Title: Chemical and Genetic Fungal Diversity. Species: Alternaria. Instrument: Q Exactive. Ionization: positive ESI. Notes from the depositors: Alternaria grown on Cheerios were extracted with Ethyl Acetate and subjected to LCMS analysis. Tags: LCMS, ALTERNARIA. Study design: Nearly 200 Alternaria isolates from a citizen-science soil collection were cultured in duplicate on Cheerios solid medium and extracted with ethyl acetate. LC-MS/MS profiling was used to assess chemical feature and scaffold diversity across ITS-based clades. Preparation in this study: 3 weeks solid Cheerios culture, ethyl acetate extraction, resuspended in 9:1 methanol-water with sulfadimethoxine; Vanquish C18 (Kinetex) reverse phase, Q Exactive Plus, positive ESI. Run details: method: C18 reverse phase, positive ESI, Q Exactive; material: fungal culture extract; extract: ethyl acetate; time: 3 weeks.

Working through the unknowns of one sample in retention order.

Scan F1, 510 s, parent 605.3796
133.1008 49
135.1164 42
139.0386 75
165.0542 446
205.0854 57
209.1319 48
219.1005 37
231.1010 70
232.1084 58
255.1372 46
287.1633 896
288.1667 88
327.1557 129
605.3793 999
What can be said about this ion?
Likely formula C36H54O6 ([M+Na]+, ion C36H54NaO6+). This scan alone may not settle the call.
Peaks: 133.1008 C10H13+; 135.1164 C10H15+; 139.0386 C7H7O3+; 165.0542 C9H9O3+; 205.0854 C12H13O3+; 209.1319 C16H17+; 219.1005 C13H15O3+; 231.1010 C14H15O3+; 255.1372 C17H19O2+; 287.1633 C18H23O3+; 327.1557 C18H24NaO4+; 605.3793 C36H54NaO6+ (precursor)

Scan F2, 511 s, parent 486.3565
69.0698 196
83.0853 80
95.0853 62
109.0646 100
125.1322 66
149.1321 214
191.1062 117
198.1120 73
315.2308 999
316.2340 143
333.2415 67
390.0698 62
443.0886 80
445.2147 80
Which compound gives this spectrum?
Tentative composition C30H48NO4+. This ion alone may not settle the call.
Peaks: 69.0698 C5H9+; 83.0853 C6H11+; 95.0853 C7H11+; 109.0646 C7H9O+; 125.1322 C9H17+; 149.1321 C11H17+; 191.1062 C12H15O2+; 198.1120 C10H16NO3+; 315.2308 C21H31O2+; 333.2415 C21H33O3+

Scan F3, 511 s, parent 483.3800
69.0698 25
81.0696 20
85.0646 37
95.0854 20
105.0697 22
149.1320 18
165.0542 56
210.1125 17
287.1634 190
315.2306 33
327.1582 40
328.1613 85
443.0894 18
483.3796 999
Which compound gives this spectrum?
Tentative composition C30H52NaO3+. This ion alone may not settle the call.

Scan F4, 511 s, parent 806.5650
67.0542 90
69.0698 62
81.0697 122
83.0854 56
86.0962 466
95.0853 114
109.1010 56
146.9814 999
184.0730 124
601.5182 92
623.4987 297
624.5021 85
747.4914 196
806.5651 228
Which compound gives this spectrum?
Likely formula C44H82NO8P ([M+Na]+, ion C44H82NNaO8P+).
Peaks: 67.0542 C5H7+; 69.0698 C5H9+; 81.0697 C6H9+; 83.0854 C6H11+; 86.0962 C5H12N+; 95.0853 C7H11+; 109.1010 C8H13+; 146.9814 C2H5NaO4P+; 601.5182 C39H69O4+; 747.4914 C41H73NaO8P+ (C3H9N lost); 806.5651 C44H82NNaO8P+ (precursor)

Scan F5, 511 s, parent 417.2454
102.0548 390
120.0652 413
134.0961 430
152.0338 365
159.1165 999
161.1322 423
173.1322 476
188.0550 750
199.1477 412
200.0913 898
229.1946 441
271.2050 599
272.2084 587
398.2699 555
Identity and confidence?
Tentative composition C24H34NO5+. What was isolated is the M+1 isotope of that ion.

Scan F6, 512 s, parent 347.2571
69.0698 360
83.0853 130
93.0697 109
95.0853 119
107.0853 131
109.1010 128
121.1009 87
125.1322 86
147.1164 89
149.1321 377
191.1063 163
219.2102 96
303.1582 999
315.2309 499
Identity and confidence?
Composition C22H35O3+; not identified further.
Peaks: 69.0698 C5H9+; 83.0853 C6H11+; 93.0697 C7H9+; 95.0853 C7H11+; 107.0853 C8H11+; 109.1010 C8H13+; 121.1009 C9H13+; 125.1322 C9H17+; 147.1164 C11H15+; 149.1321 C11H17+; 191.1063 C12H15O2+; 219.2102 C16H27+; 315.2309 C21H31O2+ (CH4O lost)

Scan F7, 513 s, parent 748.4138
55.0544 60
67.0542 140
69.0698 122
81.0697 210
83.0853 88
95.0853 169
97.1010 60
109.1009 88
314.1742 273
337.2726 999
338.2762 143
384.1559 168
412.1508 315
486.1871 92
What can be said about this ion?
Low-mass fragments fit 109.1009 C8H13+, 97.1010 C7H13+, 95.0853 C7H11+, 83.0853 C6H11+, 81.0697 C6H9+, 69.0698 C5H9+, 67.0542 C5H7+, 55.0544 C4H7+. Candidate ion formulas, none certain: C42H58N3O9+ (95% of fragment height).

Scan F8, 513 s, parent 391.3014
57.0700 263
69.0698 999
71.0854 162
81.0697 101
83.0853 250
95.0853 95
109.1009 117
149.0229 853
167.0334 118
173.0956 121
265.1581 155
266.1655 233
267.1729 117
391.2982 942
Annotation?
Low-mass fragments fit 109.1009 C8H13+, 95.0853 C7H11+, 83.0853 C6H11+, 81.0697 C6H9+, 71.0854 C5H11+, 69.0698 C5H9+, 57.0700 C4H9+.

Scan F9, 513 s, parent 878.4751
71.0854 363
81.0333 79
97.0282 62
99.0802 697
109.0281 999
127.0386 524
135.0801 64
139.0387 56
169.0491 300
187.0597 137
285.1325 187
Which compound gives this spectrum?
Likely formula C42H68O18 ([M+NH4]+, ion C42H72NO18+).
Peaks: 71.0854 C5H11+; 81.0333 C5H5O+; 97.0282 C5H5O2+; 99.0802 C6H11O+; 109.0281 C6H5O2+; 127.0386 C6H7O3+; 135.0801 C9H11O+; 139.0387 C7H7O3+; 169.0491 C8H9O4+; 187.0597 C8H11O5+; 285.1325 C14H21O6+

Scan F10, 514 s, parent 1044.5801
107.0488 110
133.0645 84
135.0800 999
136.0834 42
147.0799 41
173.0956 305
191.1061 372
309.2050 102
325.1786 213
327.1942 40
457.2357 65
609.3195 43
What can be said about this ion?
Likely formula C63H78O12 ([M+NH4]+, ion C63H82NO12+).
Peaks: 107.0488 C7H7O+; 133.0645 C9H9O+; 135.0800 C9H11O+; 147.0799 C10H11O+; 173.0956 C12H13O+; 191.1061 C12H15O2+; 309.2050 C18H29O4+; 325.1786 C21H25O3+; 327.1942 C21H27O3+; 457.2357 C30H33O4+; 609.3195 C39H45O6+

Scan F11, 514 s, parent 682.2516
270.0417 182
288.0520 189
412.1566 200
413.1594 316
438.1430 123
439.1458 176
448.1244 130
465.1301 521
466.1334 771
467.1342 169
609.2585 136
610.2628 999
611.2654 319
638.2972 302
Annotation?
No confident match or formula.

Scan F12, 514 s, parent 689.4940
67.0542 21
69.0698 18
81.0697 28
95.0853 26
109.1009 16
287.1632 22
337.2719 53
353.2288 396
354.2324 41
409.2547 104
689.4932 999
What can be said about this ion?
Tentative composition C39H70NaO8+. This ion alone may not settle the call.
Peaks: 67.0542 C5H7+; 69.0698 C5H9+; 81.0697 C6H9+; 95.0853 C7H11+; 109.1009 C8H13+; 287.1632 C18H23O3+; 353.2288 C18H34NaO5+; 409.2547 C21H38NaO6+; 689.4932 C39H70NaO8+ (precursor)

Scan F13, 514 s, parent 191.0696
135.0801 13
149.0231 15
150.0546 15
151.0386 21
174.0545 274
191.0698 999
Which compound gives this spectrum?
Likely calcium adduct ion: CaC5H15N2O3+.

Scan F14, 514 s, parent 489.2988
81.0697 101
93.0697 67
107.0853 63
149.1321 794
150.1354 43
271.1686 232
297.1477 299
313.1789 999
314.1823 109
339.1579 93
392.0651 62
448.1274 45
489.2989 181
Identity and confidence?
Candidate ion formulas, none certain: C32H41O4+ (77% of fragment height). Under C32H41O4+: fragments: 339.1579 C21H23O4+, 313.1789 C20H25O3+, 297.1477 C19H21O3+, 271.1686 C18H23O2+, 149.1321 C11H17+, 107.0853 C8H11+, 93.0697 C7H9+, 81.0697 C6H9+.

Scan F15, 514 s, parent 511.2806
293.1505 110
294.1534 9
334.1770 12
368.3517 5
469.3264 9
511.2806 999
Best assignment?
Tentative composition C29H44KO5+. This ion alone may not settle the call.
Peaks: 293.1505 C15H26KO3+; 334.1770 C19H26O5+•; 511.2806 C29H44KO5+ (precursor)

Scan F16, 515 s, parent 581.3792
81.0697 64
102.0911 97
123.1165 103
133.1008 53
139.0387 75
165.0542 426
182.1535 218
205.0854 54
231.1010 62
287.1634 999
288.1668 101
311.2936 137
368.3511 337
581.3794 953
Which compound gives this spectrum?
Low-mass fragments fit 139.0387 C7H7O3+, 133.1008 C10H13+, 123.1165 C9H15+, 102.0911 C5H12NO+, 81.0697 C6H9+.

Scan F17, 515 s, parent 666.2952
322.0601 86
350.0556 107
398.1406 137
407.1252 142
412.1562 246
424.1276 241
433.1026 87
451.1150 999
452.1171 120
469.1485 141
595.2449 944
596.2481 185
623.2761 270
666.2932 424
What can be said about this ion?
Unassigned.

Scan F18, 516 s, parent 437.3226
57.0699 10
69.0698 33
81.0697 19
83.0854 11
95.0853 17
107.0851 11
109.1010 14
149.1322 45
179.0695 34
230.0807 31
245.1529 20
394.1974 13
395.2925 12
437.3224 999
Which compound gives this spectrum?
Tentative composition C24H46NaO5+. This scan alone may not settle the call.
Peaks: 57.0699 C4H9+; 69.0698 C5H9+; 81.0697 C6H9+; 83.0854 C6H11+; 95.0853 C7H11+; 107.0851 C8H11+; 109.1010 C8H13+; 149.1322 C11H17+; 437.3224 C24H46NaO5+ (precursor)

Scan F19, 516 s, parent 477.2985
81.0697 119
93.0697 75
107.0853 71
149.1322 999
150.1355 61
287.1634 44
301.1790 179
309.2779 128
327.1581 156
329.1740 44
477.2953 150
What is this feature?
Candidate ion formulas, none certain: C31H41O4+ (89% of fragment height). If right, neutral C31H40O4, [M+H]+. Under C31H41O4+: fragments: 329.1740 C20H25O4+, 327.1581 C20H23O4+, 301.1790 C19H25O3+, 287.1634 C18H23O3+, 149.1322 C11H17+, 107.0853 C8H11+, 93.0697 C7H9+, 81.0697 C6H9+.

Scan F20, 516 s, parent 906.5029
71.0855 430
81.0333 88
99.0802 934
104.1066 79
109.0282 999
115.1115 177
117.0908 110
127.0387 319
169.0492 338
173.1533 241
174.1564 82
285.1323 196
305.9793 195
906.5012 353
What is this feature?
Tentative composition C44H76NO18+.
Peaks: 71.0855 C5H11+; 81.0333 C5H5O+; 99.0802 C6H11O+; 109.0282 C6H5O2+; 115.1115 C7H15O+; 117.0908 C6H13O2+; 127.0387 C6H7O3+; 169.0492 C8H9O4+; 173.1533 C10H21O2+; 285.1323 C14H21O6+; 906.5012 C44H76NO18+ (precursor)

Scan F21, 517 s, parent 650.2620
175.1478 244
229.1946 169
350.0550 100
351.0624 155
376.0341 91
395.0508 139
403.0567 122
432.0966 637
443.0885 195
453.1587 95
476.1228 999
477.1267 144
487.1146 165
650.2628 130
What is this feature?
Not annotated.

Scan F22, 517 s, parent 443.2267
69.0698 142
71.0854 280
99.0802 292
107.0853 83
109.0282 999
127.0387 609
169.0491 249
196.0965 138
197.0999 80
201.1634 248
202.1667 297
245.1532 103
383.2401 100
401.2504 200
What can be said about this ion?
Tentative composition C22H35O9+.
Peaks: 69.0698 C5H9+; 71.0854 C5H11+; 99.0802 C6H11O+; 107.0853 C8H11+; 109.0282 C6H5O2+; 127.0387 C6H7O3+; 169.0491 C8H9O4+; 201.1634 C15H21+; 245.1532 C16H21O2+

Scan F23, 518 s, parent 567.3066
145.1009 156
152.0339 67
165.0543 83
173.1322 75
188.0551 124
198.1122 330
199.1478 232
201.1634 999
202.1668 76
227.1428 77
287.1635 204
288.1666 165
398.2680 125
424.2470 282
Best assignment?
Tentative composition C32H43N2O7+.
Peaks: 145.1009 C11H13+; 152.0339 C7H6NO3+; 165.0543 C9H9O3+; 173.1322 C13H17+; 188.0551 C7H10NO5+; 198.1122 C10H16NO3+; 199.1478 C15H19+; 201.1634 C15H21+; 227.1428 C16H19O+; 287.1635 C18H23O3+; 398.2680 C25H36NO3+; 424.2470 C26H34NO4+

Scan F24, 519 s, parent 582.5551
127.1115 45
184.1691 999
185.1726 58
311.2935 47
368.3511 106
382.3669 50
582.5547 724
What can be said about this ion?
Tentative composition C35H72N3O3+. This scan alone may not settle the call.
Peaks: 127.1115 C8H15O+; 184.1691 C11H22NO+; 311.2935 C20H39O2+; 368.3511 C23H46NO2+; 382.3669 C24H48NO2+; 582.5547 C35H72N3O3+ (precursor)

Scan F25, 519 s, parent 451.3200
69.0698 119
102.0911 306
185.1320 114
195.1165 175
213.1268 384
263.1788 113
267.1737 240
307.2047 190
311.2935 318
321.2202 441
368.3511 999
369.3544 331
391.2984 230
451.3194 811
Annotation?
Tentative composition C30H43O3+.
Peaks: 69.0698 C5H9+; 185.1320 C14H17+; 195.1165 C15H15+; 213.1268 C15H17O+; 263.1788 C20H23+; 267.1737 C19H23O+; 307.2047 C22H27O+; 321.2202 C23H29O+; 391.2984 C28H39O+ (C2H4O2 lost); 451.3194 C30H43O3+ (precursor)

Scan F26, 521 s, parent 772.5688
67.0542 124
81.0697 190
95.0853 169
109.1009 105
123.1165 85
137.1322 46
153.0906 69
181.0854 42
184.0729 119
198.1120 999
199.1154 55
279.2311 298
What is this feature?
Low-mass fragments fit 153.0906 C9H13O2+, 123.1165 C9H15+, 109.1009 C8H13+, 95.0853 C7H11+, 81.0697 C6H9+, 67.0542 C5H7+.

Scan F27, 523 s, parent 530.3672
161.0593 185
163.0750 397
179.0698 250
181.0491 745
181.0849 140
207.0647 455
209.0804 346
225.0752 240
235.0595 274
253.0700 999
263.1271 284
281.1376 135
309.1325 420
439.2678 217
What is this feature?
Likely formula C28H48O8 ([M+NH4]+, ion C28H52NO8+).
Peaks: 161.0593 C10H9O2+; 163.0750 C10H11O2+; 179.0698 C10H11O3+; 181.0491 C9H9O4+; 181.0849 C10H13O3+; 207.0647 C11H11O4+; 209.0804 C11H13O4+; 225.0752 C11H13O5+; 235.0595 C12H11O5+; 253.0700 C12H13O6+; 263.1271 C15H19O4+; 281.1376 C15H21O5+

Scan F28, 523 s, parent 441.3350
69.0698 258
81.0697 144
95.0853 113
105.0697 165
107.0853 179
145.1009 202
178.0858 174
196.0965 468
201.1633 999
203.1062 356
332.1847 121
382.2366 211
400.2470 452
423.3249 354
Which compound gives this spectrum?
Composition C29H45O3+; not identified further. This scan alone may not settle the call.
Peaks: 69.0698 C5H9+; 81.0697 C6H9+; 95.0853 C7H11+; 105.0697 C8H9+; 107.0853 C8H11+; 145.1009 C11H13+; 201.1633 C15H21+; 203.1062 C13H15O2+; 423.3249 C29H43O2+ (H2O lost)

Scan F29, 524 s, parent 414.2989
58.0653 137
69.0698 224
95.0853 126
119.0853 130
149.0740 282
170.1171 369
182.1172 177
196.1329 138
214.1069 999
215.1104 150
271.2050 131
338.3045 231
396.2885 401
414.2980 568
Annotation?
Likely formula C26H39NO3 ([M+H]+, ion C26H40NO3+).
Candidates for C26H39NO3 [M+H]+, with the chance of each: CC=C(C)C1C=CC2CC(C)CC(C)C2C1C(O)=C1C(=O)C(C(C)CC)N(C)C1=O 8%; Trichobotrysin E, CC=C(C)C1C(C)=CC2CCCC(C)C2C1C(O)=C1C(=O)C(C(C)CC)N(C)C1=O 6%; other 86%
Peaks: 58.0653 C3H8N+; 69.0698 C5H9+; 95.0853 C7H11+; 119.0853 C9H11+; 170.1171 C9H16NO2+; 182.1172 C10H16NO2+; 196.1329 C11H18NO2+; 271.2050 C19H27O+; 396.2885 C26H38NO2+ (H2O lost); 414.2980 C26H40NO3+ (precursor)
